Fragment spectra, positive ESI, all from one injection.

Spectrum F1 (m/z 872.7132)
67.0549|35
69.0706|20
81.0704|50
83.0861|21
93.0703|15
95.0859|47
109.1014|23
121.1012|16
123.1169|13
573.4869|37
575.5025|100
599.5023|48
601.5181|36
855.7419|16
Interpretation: By mass alone: 95.0859 C7H11+, 81.0704 C6H9+, 67.0549 C5H7+. CE 25.

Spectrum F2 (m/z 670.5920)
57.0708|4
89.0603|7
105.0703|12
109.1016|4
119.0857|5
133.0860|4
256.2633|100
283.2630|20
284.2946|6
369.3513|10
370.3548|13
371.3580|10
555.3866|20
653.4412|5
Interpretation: By mass alone: 105.0703 C8H9+, 89.0603 C4H9O2+. CE 25.

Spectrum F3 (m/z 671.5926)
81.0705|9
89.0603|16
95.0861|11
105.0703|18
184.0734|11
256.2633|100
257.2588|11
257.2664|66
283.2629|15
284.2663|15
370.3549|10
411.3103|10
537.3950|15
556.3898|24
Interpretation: By mass alone: 105.0703 C8H9+, 95.0861 C7H11+, 89.0603 C4H9O2+. Often a marker: 89.0603 (polyethylene glycol unit); isomers are possible. CE 25.

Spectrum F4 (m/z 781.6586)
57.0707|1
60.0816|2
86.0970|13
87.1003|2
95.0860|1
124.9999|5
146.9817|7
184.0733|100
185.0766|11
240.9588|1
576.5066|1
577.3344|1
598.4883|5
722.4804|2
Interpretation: Best ion formula, uncertain: C46H90N2O5P+. This ion alone may not settle the call. CE 25.

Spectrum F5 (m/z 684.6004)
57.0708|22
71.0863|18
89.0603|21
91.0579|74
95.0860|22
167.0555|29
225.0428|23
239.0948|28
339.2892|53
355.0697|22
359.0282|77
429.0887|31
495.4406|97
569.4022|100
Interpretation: By mass alone: 95.0860 C7H11+, 89.0603 C4H9O2+, 71.0863 C5H11+. Often a marker: 89.0603 (polyethylene glycol unit); isomers are possible. CE 25.

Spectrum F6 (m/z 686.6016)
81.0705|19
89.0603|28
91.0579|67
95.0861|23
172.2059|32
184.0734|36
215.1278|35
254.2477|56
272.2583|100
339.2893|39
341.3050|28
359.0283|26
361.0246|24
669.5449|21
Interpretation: By mass alone: 95.0861 C7H11+, 89.0603 C4H9O2+, 81.0705 C6H9+. Often a marker: 89.0603 (polyethylene glycol unit); isomers are possible. CE 25.

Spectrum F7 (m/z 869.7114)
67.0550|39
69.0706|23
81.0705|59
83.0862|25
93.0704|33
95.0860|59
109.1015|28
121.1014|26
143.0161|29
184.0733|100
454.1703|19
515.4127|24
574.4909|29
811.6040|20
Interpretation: By mass alone: 95.0860 C7H11+, 81.0705 C6H9+, 67.0550 C5H7+. CE 25.

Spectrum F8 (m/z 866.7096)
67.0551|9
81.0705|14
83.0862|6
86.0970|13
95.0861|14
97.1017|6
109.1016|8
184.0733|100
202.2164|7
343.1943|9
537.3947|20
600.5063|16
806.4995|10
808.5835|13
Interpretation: By mass alone: 95.0861 C7H11+, 86.0970 C5H12N+, 81.0705 C6H9+. CE 25.

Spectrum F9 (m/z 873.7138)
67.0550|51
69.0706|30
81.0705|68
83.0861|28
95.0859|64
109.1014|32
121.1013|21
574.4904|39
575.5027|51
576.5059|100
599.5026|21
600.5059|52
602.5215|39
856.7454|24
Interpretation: By mass alone: 95.0859 C7H11+, 81.0705 C6H9+, 67.0550 C5H7+. CE 25.

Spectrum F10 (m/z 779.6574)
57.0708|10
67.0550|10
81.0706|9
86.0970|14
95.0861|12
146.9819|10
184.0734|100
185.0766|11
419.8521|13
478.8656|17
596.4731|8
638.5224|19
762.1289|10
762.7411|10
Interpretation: By mass alone: 95.0861 C7H11+, 86.0970 C5H12N+, 67.0550 C5H7+. CE 25.

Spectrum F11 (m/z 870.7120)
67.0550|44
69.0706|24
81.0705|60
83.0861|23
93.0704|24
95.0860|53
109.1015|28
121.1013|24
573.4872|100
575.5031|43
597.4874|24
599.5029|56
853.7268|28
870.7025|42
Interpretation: By mass alone: 95.0860 C7H11+, 81.0705 C6H9+, 67.0550 C5H7+. CE 25.

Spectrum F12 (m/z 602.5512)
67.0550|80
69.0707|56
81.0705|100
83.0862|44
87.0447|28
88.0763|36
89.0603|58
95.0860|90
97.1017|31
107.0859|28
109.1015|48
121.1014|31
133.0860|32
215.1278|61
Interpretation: By mass alone: 95.0860 C7H11+, 81.0705 C6H9+, 67.0550 C5H7+. CE 25.

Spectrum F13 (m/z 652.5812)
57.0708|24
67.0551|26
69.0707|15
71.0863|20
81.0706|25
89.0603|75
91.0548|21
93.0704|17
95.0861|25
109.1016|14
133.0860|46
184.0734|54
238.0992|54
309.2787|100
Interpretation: By mass alone: 89.0603 C4H9O2+, 81.0706 C6H9+, 67.0551 C5H7+. Often a marker: 89.0603 (polyethylene glycol unit); isomers are possible. CE 25.

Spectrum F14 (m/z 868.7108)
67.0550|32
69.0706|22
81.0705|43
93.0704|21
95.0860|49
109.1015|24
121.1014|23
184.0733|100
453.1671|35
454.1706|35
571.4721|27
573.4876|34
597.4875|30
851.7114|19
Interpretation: By mass alone: 95.0860 C7H11+, 81.0705 C6H9+, 67.0550 C5H7+. CE 25.

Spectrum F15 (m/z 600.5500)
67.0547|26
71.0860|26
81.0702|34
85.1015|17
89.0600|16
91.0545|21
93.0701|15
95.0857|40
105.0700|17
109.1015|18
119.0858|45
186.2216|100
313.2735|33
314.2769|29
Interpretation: By mass alone: 81.0702 C6H9+, 71.0860 C5H11+, 67.0547 C5H7+. CE 25.

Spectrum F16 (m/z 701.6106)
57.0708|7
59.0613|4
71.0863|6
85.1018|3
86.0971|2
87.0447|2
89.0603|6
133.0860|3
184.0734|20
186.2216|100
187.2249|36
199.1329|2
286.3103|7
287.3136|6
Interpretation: By mass alone: 89.0603 C4H9O2+, 71.0863 C5H11+. CE 25.

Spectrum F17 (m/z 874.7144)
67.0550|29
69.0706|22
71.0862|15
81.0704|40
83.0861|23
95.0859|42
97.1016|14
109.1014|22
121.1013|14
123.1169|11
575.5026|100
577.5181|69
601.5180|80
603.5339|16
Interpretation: Best ion formula, uncertain: C53H96NO8+. This spectrum alone may not be enough to confirm it. CE 25.

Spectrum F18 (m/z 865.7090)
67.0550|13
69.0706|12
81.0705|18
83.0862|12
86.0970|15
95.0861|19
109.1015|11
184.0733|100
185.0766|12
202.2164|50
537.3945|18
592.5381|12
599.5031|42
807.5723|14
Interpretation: By mass alone: 95.0861 C7H11+, 86.0970 C5H12N+, 81.0705 C6H9+. CE 25.

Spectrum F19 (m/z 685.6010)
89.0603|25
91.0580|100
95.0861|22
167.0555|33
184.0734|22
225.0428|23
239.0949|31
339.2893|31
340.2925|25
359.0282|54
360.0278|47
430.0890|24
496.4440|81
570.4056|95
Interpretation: By mass alone: 95.0861 C7H11+, 89.0603 C4H9O2+. Often a marker: 89.0603 (polyethylene glycol unit); isomers are possible. CE 25.

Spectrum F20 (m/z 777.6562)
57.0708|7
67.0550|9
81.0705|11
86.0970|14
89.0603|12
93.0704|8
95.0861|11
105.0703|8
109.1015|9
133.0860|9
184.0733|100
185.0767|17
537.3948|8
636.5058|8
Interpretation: Tentatively the lipid PC O-36:0 (C44H90NO7P, [M+H]+). What was isolated is the M+1 isotope of that ion. Confidence 0.69. CE 25.

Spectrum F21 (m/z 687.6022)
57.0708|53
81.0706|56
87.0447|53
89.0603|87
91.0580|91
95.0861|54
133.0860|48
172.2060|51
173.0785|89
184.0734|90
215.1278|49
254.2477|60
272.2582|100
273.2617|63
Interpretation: By mass alone: 95.0861 C7H11+, 89.0603 C4H9O2+, 81.0706 C6H9+. Often a marker: 89.0603 (polyethylene glycol unit); isomers are possible. CE 25.

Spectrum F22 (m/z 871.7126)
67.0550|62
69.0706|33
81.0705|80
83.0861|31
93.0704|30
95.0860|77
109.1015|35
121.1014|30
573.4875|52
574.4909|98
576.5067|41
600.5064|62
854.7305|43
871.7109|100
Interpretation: By mass alone: 95.0860 C7H11+, 81.0705 C6H9+, 67.0550 C5H7+. CE 25.

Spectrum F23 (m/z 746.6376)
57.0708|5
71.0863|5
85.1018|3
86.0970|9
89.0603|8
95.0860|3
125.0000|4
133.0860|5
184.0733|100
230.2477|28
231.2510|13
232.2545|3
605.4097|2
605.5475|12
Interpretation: By mass alone: 89.0603 C4H9O2+, 86.0970 C5H12N+. CE 25.

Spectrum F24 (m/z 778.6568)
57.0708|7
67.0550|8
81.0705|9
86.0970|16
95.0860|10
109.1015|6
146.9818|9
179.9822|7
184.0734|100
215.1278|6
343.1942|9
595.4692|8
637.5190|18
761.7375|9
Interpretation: By mass alone: 95.0860 C7H11+, 86.0970 C5H12N+, 81.0705 C6H9+. CE 25.

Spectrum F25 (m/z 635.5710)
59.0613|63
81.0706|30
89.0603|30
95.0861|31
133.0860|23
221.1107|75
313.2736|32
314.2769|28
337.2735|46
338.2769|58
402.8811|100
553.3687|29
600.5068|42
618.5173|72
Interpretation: By mass alone: 95.0861 C7H11+, 89.0603 C4H9O2+, 59.0613 C2H7N2+. Often a marker: 89.0603 (polyethylene glycol unit); isomers are possible. CE 25.

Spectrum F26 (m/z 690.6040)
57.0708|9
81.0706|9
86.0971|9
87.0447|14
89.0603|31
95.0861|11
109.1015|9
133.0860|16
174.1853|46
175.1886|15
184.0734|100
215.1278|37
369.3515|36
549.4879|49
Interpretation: By mass alone: 95.0861 C7H11+, 89.0603 C4H9O2+, 87.0447 C4H7O2+. Often a marker: 89.0603 (polyethylene glycol unit); isomers are possible. CE 25.

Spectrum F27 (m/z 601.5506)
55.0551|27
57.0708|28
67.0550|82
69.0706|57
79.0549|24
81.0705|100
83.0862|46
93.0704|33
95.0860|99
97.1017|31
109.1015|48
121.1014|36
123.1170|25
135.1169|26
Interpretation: By mass alone: 95.0860 C7H11+, 81.0705 C6H9+, 67.0550 C5H7+. CE 25.

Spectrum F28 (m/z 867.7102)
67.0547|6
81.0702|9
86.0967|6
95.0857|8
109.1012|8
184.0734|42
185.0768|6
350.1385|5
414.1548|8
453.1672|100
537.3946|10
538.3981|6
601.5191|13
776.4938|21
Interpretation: By mass alone: 86.0967 C5H12N+, 81.0702 C6H9+, 67.0547 C5H7+. CE 25.

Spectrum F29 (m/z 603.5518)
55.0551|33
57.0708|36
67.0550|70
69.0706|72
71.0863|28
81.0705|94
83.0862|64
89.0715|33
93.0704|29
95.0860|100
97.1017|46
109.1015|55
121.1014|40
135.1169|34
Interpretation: By mass alone: 95.0860 C7H11+, 81.0705 C6H9+, 69.0706 C5H9+. Formula candidates: C43H71O+ (score 0.47, explains 69%). CE 25.

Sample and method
Species: Mus musculus
Acquired on: Thermo Q Exactive Plus Orbitrap
Preparation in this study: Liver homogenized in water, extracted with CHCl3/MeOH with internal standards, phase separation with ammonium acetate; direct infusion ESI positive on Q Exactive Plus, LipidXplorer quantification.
Material: liver
Time: 12 weeks
Treatment: 500 nm polystyrene microplastic
Dose: 100 mg/kg body weight weekly
This injection: chromatography: None (Direct infusion)
Study: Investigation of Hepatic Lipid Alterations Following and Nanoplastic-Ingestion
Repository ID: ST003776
